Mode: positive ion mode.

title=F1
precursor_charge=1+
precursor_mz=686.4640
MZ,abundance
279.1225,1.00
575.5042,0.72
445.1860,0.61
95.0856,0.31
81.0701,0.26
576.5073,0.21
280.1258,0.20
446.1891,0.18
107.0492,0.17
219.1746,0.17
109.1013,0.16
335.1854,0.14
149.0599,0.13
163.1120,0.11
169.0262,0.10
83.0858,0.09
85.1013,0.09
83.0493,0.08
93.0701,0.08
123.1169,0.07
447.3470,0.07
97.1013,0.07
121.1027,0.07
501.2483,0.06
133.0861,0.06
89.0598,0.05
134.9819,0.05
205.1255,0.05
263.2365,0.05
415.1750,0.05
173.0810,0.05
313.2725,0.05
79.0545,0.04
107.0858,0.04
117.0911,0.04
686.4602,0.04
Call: Ion formula probably C40H64NO8+. Elutes at 346 s.
Ranked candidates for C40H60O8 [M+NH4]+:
  CC(C)(C)c1cc(CCC(=O)OCC2(COC(=O)CCc3cc(C(C)(C)C)c(O)c(C(C)(C)C)c3)COCOC2)cc(C(C)(C)C)c1O (in silico): 0.15
  something else: 0.85
Fragment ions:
  m/z 79.0545 C6H7+
  m/z 81.0701 C6H9+
  m/z 83.0493 C5H7O+
  m/z 83.0858 C6H11+
  m/z 85.1013 C6H13+
  m/z 93.0701 C7H9+
  m/z 95.0856 C7H11+
  m/z 97.1013 C7H13+
  m/z 107.0492 C7H7O+
  m/z 107.0858 C8H11+
  m/z 109.1013 C8H13+
  m/z 117.0911 C6H13O2+
  m/z 123.1169 C9H15+
  m/z 149.0599 C9H9O2+
  m/z 163.1120 C11H15O+
  m/z 173.0810 C8H13O4+
  m/z 219.1746 C15H23O+
  m/z 263.2365 C18H31O+
  m/z 279.1225 C15H19O5+
  m/z 313.2725 C19H37O3+
  m/z 335.1854 C19H27O5+
  m/z 415.1750 C23H27O7+
  m/z 445.1860 C24H29O8+
  m/z 447.3470 C28H47O4+
  m/z 501.2483 C28H37O8+
  m/z 686.4602 precursor

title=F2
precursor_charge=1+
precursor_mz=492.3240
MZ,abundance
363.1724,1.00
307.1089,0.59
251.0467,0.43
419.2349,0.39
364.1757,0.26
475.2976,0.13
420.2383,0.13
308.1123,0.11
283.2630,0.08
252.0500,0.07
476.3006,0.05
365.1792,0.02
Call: [M+NH4]+ of C28H43O4P; best candidate, uncertain: bis(2,4-ditert-butylphenyl) hydrogen phosphate, CC(C)(C)c1ccc(OP(=O)(O)Oc2ccc(C(C)(C)C)cc2C(C)(C)C)c(C(C)(C)C)c1. Likely class: Organic phosphoric acids and derivatives. Elutes at 347 s.
Ranked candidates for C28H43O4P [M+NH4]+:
  bis(2,4-ditert-butylphenyl) hydrogen phosphate, CC(C)(C)c1ccc(OP(=O)(O)Oc2ccc(C(C)(C)C)cc2C(C)(C)C)c(C(C)(C)C)c1: 0.64
  bis(2,6-ditert-butylphenyl) hydrogen phosphate, CC(C)(C)c1cccc(C(C)(C)C)c1OP(=O)(O)Oc1c(C(C)(C)C)cccc1C(C)(C)C: 0.04
  bis(3,5-ditert-butylphenyl) hydrogen phosphate, CC(C)(C)c1cc(OP(=O)(O)Oc2cc(C(C)(C)C)cc(C(C)(C)C)c2)cc(C(C)(C)C)c1: 0.03
  something else: 0.29
Fragment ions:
  m/z 251.0467 C12H12O4P+
  m/z 307.1089 C16H20O4P+
  m/z 363.1724 C20H28O4P+
  m/z 419.2349 C24H36O4P+ loss of C4H11N
  m/z 475.2976 C28H44O4P+ loss of NH3

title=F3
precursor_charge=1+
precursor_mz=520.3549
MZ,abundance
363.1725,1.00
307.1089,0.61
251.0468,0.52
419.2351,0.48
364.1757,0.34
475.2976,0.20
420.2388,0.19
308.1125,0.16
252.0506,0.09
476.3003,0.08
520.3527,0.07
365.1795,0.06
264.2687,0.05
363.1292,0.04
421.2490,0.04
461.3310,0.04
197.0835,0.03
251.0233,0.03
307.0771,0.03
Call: [M+NH4]+ of C30H47O4P; best candidate, uncertain: bis(2,4-ditert-butylphenyl) ethyl phosphate, CCOP(=O)(Oc1ccc(C(C)(C)C)cc1C(C)(C)C)Oc1ccc(C(C)(C)C)cc1C(C)(C)C. Elutes at 347 s.
Ranked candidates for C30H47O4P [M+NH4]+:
  bis(2,4-ditert-butylphenyl) ethyl phosphate, CCOP(=O)(Oc1ccc(C(C)(C)C)cc1C(C)(C)C)Oc1ccc(C(C)(C)C)cc1C(C)(C)C: 0.67
  something else: 0.33
Fragment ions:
  m/z 251.0468 C12H12O4P+
  m/z 264.2687 C18H34N+
  m/z 307.1089 C16H20O4P+
  m/z 363.1725 C20H28O4P+
  m/z 419.2351 C24H36O4P+
  m/z 421.2490 C24H38O4P+ loss of C6H13N
  m/z 475.2976 C28H44O4P+ loss of C2H7N
  m/z 520.3527 precursor

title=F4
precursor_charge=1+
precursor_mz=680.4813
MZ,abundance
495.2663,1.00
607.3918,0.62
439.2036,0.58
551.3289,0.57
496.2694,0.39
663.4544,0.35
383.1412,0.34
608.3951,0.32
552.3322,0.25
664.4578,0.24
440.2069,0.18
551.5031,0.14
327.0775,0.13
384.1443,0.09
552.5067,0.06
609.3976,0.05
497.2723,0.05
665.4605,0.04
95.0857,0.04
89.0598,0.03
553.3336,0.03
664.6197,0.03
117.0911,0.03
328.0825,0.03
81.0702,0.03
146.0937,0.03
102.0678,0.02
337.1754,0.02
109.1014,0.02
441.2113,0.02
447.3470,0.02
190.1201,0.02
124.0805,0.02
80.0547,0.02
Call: [M+NH4]+ of C42H63O4P, probably Tris(2,4-di-tert-butylphenyl)phosphate, CC(C)(C)c1ccc(OP(=O)(Oc2ccc(C(C)(C)C)cc2C(C)(C)C)Oc2ccc(C(C)(C)C)cc2C(C)(C)C)c(C(C)(C)C)c1. Likely class: Organic phosphoric acids and derivatives. Elutes at 348 s.
Ranked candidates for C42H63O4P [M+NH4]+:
  Tris(2,4-di-tert-butylphenyl)phosphate, CC(C)(C)c1ccc(OP(=O)(Oc2ccc(C(C)(C)C)cc2C(C)(C)C)Oc2ccc(C(C)(C)C)cc2C(C)(C)C)c(C(C)(C)C)c1: 0.84
  something else: 0.16
Fragment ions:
  m/z 327.0775 C18H16O4P+
  m/z 383.1412 C22H24O4P+
  m/z 439.2036 C26H32O4P+
  m/z 495.2663 C30H40O4P+
  m/z 551.3289 C34H48O4P+
  m/z 607.3918 C38H56O4P+ loss of C4H11N
  m/z 663.4544 C42H64O4P+ loss of NH3

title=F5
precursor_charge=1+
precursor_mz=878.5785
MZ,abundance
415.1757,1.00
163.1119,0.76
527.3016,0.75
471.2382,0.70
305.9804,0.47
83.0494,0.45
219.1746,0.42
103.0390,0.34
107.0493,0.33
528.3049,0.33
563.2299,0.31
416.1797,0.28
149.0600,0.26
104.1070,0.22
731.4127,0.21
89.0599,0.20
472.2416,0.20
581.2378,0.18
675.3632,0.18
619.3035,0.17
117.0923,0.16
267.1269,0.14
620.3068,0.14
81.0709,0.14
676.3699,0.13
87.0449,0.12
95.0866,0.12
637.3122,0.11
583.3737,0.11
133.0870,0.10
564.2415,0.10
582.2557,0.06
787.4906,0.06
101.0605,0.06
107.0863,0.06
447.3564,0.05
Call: Ion formula probably C52H80NO10+. A better scan would help confirm this. Elutes at 348 s.
Fragment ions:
  m/z 81.0709 C6H9+
  m/z 83.0494 C5H7O+
  m/z 87.0449 C4H7O2+
  m/z 95.0866 C7H11+
  m/z 101.0605 C5H9O2+
  m/z 103.0390 C4H7O3+
  m/z 107.0493 C7H7O+
  m/z 107.0863 C8H11+
  m/z 149.0600 C9H9O2+
  m/z 163.1119 C11H15O+
  m/z 219.1746 C15H23O+
  m/z 267.1269 C17H17NO2+•
  m/z 415.1757 C23H27O7+
  m/z 471.2382 C27H35O7+
  m/z 527.3016 C31H43O7+
  m/z 581.2378 C32H37O10+
  m/z 583.3737 C31H53NO9+•

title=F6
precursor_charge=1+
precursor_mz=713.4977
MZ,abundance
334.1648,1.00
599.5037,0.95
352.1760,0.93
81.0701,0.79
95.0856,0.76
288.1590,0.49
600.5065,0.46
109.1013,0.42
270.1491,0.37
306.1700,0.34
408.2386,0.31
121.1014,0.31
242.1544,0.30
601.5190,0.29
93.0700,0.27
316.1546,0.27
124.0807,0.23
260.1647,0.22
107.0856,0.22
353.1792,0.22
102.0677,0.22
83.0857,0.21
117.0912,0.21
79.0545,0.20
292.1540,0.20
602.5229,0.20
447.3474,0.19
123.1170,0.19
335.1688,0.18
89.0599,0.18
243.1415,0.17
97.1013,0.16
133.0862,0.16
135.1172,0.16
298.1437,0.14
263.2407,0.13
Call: Fragments with one fitting formula: 135.1172 C10H15+, 133.0862 C6H13O3+, 123.1170 C9H15+, 121.1014 C9H13+, 117.0912 C6H13O2+, 109.1013 C8H13+, 107.0856 C8H11+, 97.1013 C7H13+, 95.0856 C7H11+, 93.0700 C7H9+, 89.0599 C4H9O2+, 83.0857 C6H11+, 81.0701 C6H9+, 79.0545 C6H7+. Possible markers: 133.0862 (polyethylene glycol unit), 89.0599 (polyethylene glycol unit). Elutes at 349 s.

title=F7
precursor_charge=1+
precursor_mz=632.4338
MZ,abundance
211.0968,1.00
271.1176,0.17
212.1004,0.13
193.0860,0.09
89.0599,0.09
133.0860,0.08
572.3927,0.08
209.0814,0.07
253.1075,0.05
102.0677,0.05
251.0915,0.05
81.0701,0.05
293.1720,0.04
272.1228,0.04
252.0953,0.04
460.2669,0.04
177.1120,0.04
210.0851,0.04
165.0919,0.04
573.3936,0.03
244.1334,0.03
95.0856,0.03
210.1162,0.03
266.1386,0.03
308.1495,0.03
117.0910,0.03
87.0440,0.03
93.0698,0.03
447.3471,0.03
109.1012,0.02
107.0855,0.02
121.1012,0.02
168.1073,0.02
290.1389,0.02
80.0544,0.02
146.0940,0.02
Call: Fragments with one fitting formula: 133.0860 C6H13O3+, 89.0599 C4H9O2+. Elutes at 349 s.

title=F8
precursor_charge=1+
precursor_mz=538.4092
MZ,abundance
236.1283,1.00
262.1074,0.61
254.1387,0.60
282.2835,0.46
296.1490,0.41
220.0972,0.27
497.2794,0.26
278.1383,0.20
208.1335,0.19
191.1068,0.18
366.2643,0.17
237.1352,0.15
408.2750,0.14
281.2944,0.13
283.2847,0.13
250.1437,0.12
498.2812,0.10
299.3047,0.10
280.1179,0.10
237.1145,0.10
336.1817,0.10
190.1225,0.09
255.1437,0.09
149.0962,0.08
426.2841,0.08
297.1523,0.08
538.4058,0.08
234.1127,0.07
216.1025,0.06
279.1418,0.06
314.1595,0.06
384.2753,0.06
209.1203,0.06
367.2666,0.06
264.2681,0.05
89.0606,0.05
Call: Ion formula probably C31H56NO6+. A better scan would help confirm this. Elutes at 349 s.
Fragment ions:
  m/z 149.0962 C10H13O+
  m/z 190.1225 C12H16NO+
  m/z 191.1068 C12H15O2+
  m/z 208.1335 C12H18NO2+
  m/z 216.1025 C13H14NO2+
  m/z 220.0972 C12H14NO3+
  m/z 234.1127 C13H16NO3+
  m/z 236.1283 C13H18NO3+
  m/z 237.1352 C13H19NO3+•
  m/z 250.1437 C14H20NO3+
  m/z 254.1387 C13H20NO4+
  m/z 262.1074 C14H16NO4+
  m/z 264.2681 C18H34N+
  m/z 278.1383 C15H20NO4+
  m/z 280.1179 C14H18NO5+
  m/z 296.1490 C15H22NO5+
  m/z 314.1595 C15H24NO6+
  m/z 366.2643 C21H36NO4+
  m/z 384.2753 C21H38NO5+
  m/z 408.2750 C23H38NO5+
  m/z 426.2841 C23H40NO6+
  m/z 538.4058 precursor

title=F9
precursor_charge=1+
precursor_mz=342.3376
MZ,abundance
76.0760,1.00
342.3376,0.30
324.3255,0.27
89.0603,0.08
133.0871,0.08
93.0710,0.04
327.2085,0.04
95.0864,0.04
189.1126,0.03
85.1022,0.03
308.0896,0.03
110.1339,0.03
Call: [M+H]+ of C21H43NO2; a weak lead is NAE 19:0, CCCCCCCCCCCCCCCCCCC(=O)NCCO or something close to it. Likely class: Fatty Acyls. Elutes at 350 s.
Fragment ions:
  m/z 76.0760 C3H10NO+
  m/z 324.3255 C21H42NO+ loss of H2O
  m/z 342.3376 precursor

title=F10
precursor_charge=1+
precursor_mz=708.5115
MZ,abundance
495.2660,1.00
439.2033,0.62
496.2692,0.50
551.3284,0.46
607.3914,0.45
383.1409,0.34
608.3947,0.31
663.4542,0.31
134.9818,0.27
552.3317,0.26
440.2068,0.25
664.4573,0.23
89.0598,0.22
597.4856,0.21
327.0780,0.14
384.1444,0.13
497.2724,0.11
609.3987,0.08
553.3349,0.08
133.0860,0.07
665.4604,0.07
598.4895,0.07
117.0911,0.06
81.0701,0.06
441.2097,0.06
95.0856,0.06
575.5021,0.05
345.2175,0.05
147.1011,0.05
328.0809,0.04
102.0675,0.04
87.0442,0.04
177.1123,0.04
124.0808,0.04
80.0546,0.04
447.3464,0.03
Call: Formula candidates: C37H76NO7P2+ 0.19. Mass differences fit C2H7N to 663.4542. Fragments with one fitting formula: 117.0911 C6H13O2+, 95.0856 C7H11+, 89.0598 C4H9O2+, 81.0701 C6H9+. Possible markers: 89.0598 (polyethylene glycol unit). Elutes at 351 s.

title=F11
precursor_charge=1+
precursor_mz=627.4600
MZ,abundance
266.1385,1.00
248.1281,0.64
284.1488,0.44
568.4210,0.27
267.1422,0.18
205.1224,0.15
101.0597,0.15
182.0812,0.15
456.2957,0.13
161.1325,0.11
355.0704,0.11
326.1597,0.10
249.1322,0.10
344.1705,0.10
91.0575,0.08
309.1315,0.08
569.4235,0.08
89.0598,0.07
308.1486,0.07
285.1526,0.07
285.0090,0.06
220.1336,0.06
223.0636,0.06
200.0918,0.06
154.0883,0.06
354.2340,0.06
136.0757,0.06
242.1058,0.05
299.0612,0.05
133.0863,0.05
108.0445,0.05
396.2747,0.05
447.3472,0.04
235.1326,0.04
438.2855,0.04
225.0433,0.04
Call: Ion formula probably C34H63N2O8+. A better scan would help confirm this. Elutes at 352 s.
Fragment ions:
  m/z 101.0597 C5H9O2+
  m/z 108.0445 C6H6NO+
  m/z 136.0757 C8H10NO+
  m/z 161.1325 C12H17+
  m/z 182.0812 C9H12NO3+
  m/z 200.0918 C9H14NO4+
  m/z 205.1224 C13H17O2+
  m/z 220.1336 C13H18NO2+
  m/z 235.1326 C14H19O3+
  m/z 248.1281 C14H18NO3+
  m/z 266.1385 C14H20NO4+
  m/z 284.1488 C14H22NO5+
  m/z 308.1486 C16H22NO5+
  m/z 326.1597 C16H24NO6+
  m/z 344.1705 C16H26NO7+
  m/z 396.2747 C22H38NO5+
  m/z 447.3472 C28H47O4+
  m/z 456.2957 C24H42NO7+
  m/z 568.4210 C32H58NO7+ loss of C2H5NO

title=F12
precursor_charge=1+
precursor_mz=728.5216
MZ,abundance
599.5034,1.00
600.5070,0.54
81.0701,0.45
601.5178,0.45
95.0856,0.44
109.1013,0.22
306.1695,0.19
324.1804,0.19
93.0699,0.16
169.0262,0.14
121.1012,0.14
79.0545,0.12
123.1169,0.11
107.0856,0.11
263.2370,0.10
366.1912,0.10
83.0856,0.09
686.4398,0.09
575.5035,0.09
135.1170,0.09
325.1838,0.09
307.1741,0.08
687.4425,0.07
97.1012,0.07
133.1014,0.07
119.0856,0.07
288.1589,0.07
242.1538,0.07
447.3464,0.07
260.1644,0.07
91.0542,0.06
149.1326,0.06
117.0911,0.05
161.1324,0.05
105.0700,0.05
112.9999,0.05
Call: Likely CCCCCC=CCC=CCCCCCCCC(=O)OCC(COP(=O)(O)OC)OC(=O)CCCCCCCC=CCC=CCCCCC or a close isomer (C40H71O8P, [M+NH4]+). Elutes at 353 s.
Ranked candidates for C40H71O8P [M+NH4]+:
  CCCCCC=CCC=CCCCCCCCC(=O)OCC(COP(=O)(O)OC)OC(=O)CCCCCCCC=CCC=CCCCCC: 0.70
  CCC=CCC=CCC=CCCCCCCCCCC(=O)OC(COC(=O)CCCCCCCC=CCCCCCC)COP(=O)(O)OC: 0.03
  something else: 0.27
Fragment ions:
  m/z 79.0545 C6H7+
  m/z 81.0701 C6H9+
  m/z 83.0856 C6H11+
  m/z 91.0542 C7H7+
  m/z 93.0699 C7H9+
  m/z 95.0856 C7H11+
  m/z 97.1012 C7H13+
  m/z 105.0700 C8H9+
  m/z 107.0856 C8H11+
  m/z 109.1013 C8H13+
  m/z 112.9999 CH6O4P+
  m/z 117.0911 C6H13O2+
  m/z 119.0856 C9H11+
  m/z 121.1012 C9H13+
  m/z 123.1169 C9H15+
  m/z 133.1014 C10H13+
  m/z 135.1170 C10H15+
  m/z 149.1326 C11H17+
  m/z 161.1324 C12H17+
  m/z 169.0262 C4H10O5P+
  m/z 242.1538 C16H20NO+
  m/z 260.1644 C16H22NO2+
  m/z 263.2370 C18H31O+
  m/z 288.1589 C17H22NO3+
  m/z 306.1695 C17H24NO4+
  m/z 324.1804 C17H26NO5+
  m/z 447.3464 C28H47O4+
  m/z 575.5035 C37H67O4+
  m/z 599.5034 C39H67O4+
  m/z 601.5178 C39H69O4+

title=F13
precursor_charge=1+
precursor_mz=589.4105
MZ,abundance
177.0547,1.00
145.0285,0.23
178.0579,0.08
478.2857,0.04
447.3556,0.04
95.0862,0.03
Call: C35H57O7+; most likely C35H56O7 as [M+H]+. No structure assigned. Elutes at 353 s.
Ranked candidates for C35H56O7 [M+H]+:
  COc1cc(C=CC(=O)OCC2COC(=O)CCCCCCCCCCCCCCCCCCCCCO2)ccc1O: 0.40
  something else: 0.60
Fragment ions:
  m/z 145.0285 C9H5O2+
  m/z 177.0547 C10H9O3+

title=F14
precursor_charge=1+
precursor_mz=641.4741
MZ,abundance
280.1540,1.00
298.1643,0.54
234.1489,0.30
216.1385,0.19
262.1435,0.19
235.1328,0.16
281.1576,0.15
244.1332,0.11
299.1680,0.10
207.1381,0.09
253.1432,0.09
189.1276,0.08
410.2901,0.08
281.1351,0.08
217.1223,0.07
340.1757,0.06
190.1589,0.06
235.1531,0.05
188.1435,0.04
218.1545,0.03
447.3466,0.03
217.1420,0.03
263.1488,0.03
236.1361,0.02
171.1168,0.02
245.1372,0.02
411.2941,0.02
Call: Ion formula probably C35H65N2O8+. Elutes at 353 s.
Fragment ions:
  m/z 188.1435 C13H18N+
  m/z 189.1276 C13H17O+
  m/z 190.1589 C13H20N+
  m/z 207.1381 C13H19O2+
  m/z 216.1385 C14H18NO+
  m/z 217.1223 C14H17O2+
  m/z 234.1489 C14H20NO2+
  m/z 235.1328 C14H19O3+
  m/z 244.1332 C15H18NO2+
  m/z 253.1432 C14H21O4+
  m/z 262.1435 C15H20NO3+
  m/z 280.1540 C15H22NO4+
  m/z 281.1351 C10H21N2O7+
  m/z 298.1643 C15H24NO5+
  m/z 340.1757 C17H26NO6+
  m/z 410.2901 C23H40NO5+

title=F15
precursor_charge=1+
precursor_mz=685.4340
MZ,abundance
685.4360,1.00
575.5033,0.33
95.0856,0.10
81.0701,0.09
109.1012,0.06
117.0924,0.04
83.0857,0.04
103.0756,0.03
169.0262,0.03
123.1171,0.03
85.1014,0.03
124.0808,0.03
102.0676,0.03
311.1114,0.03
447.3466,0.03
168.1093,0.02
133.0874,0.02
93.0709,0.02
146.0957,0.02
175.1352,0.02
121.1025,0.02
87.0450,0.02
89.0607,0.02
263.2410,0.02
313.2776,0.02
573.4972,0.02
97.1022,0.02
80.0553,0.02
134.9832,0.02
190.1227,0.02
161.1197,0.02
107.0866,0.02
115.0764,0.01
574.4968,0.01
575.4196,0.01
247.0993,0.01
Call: Composition C42H63NaO4P+; not identified further. Another ion of the same compound would help confirm this. Elutes at 354 s.

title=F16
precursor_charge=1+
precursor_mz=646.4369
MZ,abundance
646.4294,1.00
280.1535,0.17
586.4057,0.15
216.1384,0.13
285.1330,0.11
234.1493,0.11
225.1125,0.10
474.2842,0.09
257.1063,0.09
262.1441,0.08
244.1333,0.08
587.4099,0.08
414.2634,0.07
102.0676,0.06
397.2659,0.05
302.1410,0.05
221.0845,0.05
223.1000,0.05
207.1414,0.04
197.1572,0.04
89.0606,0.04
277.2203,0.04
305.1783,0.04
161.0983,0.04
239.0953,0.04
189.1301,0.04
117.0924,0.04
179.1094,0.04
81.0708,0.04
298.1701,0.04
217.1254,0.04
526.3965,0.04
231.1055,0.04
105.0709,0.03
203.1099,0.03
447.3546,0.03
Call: Fragments with one fitting formula: 89.0606 C4H9O2+, 81.0708 C6H9+. Possible markers: 89.0606 (polyethylene glycol unit). Elutes at 354 s.

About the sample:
Source: Zea mays
Mass spectrometer: Q-Exactive
Preparation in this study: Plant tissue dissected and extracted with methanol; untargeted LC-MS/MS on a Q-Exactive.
Run details: material: corn plant tissue; treatment: untreated control; extract: methanol
Dataset: Corn-Bacillus Interaction V
Accession: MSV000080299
